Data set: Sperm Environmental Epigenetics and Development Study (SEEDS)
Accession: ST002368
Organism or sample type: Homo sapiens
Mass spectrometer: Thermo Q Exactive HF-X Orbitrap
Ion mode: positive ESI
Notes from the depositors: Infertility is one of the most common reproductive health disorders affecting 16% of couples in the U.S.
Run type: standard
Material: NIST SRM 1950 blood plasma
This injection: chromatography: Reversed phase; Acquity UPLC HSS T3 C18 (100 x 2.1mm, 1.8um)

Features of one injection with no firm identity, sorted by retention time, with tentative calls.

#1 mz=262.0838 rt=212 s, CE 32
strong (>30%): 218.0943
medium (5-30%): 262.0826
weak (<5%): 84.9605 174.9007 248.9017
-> Losses from the precursor: CO2 to 218.0943. Tentative formulas, best first: C15H13NNaO2+, score 0.11. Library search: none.

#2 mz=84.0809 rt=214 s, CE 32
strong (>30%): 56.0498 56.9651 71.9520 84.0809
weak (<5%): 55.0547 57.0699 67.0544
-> Ion formula C5H10N+; adduct and structure open. The spectrum may be mixed.

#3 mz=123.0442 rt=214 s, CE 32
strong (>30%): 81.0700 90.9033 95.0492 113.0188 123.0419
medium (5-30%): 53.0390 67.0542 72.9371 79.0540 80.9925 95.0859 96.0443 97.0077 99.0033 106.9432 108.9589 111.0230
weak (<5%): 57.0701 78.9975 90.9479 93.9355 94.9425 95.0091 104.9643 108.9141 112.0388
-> Losses from the precursor: CO to 95.0492. Fragments with one fitting formula: 95.0492 C6H7O+, 79.0540 C6H7+, 67.0542 C5H7+, 53.0390 C4H5+. No confident formula. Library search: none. The spectrum may be mixed.

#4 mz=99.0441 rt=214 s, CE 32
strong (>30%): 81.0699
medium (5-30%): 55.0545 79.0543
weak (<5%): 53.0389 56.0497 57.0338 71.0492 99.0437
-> Ion C5H7O2+, likely [M+H]+ of C5H6O2; structure open. Much of the strong signal is not assigned to this ion. The spectrum may be mixed.

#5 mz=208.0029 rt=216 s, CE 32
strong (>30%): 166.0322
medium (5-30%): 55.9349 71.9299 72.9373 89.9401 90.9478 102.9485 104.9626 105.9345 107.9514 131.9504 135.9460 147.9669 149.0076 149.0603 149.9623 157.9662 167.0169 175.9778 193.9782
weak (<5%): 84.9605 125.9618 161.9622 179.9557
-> Reads as inorganic or metal-containing ion.

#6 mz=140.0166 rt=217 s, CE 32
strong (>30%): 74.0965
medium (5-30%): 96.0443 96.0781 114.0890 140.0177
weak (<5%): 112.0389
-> No confident formula. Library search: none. The spectrum may be mixed.

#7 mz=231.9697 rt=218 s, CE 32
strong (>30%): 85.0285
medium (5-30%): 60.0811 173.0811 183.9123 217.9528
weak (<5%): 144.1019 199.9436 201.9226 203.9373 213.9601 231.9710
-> Reads as inorganic or metal-containing ion. A better scan would help confirm this. The spectrum may be mixed.

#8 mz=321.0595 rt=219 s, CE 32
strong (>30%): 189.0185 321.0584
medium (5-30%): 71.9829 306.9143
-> Best ion formula, uncertain: C11H14KN4O5+. This ion alone may not settle the call.
